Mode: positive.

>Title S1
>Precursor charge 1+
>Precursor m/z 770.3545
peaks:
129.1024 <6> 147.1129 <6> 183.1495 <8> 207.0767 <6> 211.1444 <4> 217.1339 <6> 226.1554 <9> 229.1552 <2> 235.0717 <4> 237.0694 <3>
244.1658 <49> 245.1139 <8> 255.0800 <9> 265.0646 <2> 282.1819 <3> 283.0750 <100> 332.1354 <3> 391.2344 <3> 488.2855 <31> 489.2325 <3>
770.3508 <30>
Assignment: Low-mass fragments fit 147.1129 C6H15N2O2+, 129.1024 C6H13N2O+. RT 5.0 min.

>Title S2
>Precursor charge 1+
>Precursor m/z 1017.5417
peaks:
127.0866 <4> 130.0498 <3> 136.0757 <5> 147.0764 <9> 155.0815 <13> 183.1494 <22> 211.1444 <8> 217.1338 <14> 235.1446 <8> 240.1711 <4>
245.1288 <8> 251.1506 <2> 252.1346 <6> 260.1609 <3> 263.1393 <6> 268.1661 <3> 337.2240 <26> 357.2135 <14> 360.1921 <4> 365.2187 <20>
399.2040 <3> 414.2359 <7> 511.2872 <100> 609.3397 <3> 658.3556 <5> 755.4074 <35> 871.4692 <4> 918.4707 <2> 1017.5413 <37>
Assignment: Low-mass fragments fit 155.0815 C7H11N2O2+, 147.0764 C5H11N2O3+. RT 5.0 min.

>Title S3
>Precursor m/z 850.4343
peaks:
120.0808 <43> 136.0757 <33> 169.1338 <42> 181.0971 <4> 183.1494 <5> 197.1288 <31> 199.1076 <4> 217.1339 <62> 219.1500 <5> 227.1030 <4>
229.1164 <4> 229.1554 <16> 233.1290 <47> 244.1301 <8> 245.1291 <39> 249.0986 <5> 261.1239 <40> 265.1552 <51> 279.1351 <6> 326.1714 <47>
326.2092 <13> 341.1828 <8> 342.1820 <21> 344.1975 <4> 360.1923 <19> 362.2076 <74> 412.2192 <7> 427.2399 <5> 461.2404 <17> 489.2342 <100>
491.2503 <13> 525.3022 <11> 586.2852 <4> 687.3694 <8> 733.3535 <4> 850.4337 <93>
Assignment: Low-mass fragments fit 169.1338 C9H17N2O+, 136.0757 C8H10NO+, 120.0808 C8H10N+. Possible markers: 136.0757 (tyrosine immonium), 120.0808 (phenylalanine immonium). RT 5.0 min.

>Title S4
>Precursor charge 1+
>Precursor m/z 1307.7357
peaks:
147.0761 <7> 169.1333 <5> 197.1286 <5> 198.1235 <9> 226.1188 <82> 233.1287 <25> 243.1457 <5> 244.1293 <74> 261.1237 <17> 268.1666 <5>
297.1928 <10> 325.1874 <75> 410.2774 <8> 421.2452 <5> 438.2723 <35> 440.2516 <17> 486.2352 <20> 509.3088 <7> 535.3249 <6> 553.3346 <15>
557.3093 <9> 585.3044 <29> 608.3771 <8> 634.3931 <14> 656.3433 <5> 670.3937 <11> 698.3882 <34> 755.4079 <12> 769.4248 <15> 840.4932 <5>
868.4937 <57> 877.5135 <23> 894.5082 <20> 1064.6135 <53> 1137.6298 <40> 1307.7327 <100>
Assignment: Low-mass fragments fit 169.1333 C9H17N2O+, 147.0761 C5H11N2O3+. RT 5.0 min.

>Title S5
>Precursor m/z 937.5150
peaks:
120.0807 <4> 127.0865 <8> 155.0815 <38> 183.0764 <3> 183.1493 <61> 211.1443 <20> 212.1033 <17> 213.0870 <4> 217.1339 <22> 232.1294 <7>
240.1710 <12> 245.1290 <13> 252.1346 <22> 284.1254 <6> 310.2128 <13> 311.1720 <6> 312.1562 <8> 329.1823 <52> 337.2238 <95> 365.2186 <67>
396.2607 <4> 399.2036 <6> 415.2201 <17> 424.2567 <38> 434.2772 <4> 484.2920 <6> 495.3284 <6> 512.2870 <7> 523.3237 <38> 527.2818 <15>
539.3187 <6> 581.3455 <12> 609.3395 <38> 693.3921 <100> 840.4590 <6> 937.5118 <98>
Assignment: Low-mass fragments fit 155.0815 C7H11N2O2+, 127.0865 C6H11N2O+. RT 5.0 min.

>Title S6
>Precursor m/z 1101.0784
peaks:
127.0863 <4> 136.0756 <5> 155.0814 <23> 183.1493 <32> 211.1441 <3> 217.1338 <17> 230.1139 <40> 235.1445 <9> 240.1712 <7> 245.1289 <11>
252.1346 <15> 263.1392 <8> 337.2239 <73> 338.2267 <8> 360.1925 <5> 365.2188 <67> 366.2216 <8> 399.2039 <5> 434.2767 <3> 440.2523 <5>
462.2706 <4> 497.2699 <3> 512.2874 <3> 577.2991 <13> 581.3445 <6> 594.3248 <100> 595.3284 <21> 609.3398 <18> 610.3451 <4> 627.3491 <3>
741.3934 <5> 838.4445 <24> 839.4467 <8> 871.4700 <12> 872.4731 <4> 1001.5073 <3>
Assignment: Low-mass fragments fit 155.0814 C7H11N2O2+, 136.0756 C8H10NO+. RT 5.0 min.

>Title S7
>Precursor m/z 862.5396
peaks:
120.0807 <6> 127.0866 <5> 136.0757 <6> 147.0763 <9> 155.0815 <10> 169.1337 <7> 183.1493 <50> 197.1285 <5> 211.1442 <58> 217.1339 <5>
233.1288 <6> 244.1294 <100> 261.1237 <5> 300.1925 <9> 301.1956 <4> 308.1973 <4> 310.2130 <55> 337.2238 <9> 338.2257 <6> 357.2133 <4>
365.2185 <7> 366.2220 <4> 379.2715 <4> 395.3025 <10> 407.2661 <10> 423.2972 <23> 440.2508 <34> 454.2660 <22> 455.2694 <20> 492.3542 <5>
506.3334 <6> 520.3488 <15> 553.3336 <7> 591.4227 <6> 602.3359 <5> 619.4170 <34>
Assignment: Low-mass fragments fit 169.1337 C9H17N2O+, 155.0815 C7H11N2O2+, 147.0763 C5H11N2O3+, 136.0757 C8H10NO+, 120.0807 C8H10N+. RT 5.0 min.

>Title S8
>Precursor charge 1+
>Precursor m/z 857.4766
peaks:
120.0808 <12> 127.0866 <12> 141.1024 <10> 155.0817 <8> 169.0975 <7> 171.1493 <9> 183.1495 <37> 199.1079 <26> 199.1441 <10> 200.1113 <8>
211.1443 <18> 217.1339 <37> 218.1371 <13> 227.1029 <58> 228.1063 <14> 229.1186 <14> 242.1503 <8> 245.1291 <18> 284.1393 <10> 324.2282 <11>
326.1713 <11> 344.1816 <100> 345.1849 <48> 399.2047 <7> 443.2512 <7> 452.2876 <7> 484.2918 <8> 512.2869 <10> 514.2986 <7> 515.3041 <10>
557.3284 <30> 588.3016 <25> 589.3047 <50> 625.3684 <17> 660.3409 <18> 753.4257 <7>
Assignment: Low-mass fragments fit 171.1493 C9H19N2O+, 169.0975 C8H13N2O2+, 155.0817 C7H11N2O2+, 141.1024 C7H13N2O+, 127.0866 C6H11N2O+, 120.0808 C8H10N+. RT 5.0 min.

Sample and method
Species: Escherichia coli
Mass spectrometer: Orbitrap ID-X
Medium: LB
Method: Orbitrap ID-X LC-MS/MS
Extract: XAD resin
Project: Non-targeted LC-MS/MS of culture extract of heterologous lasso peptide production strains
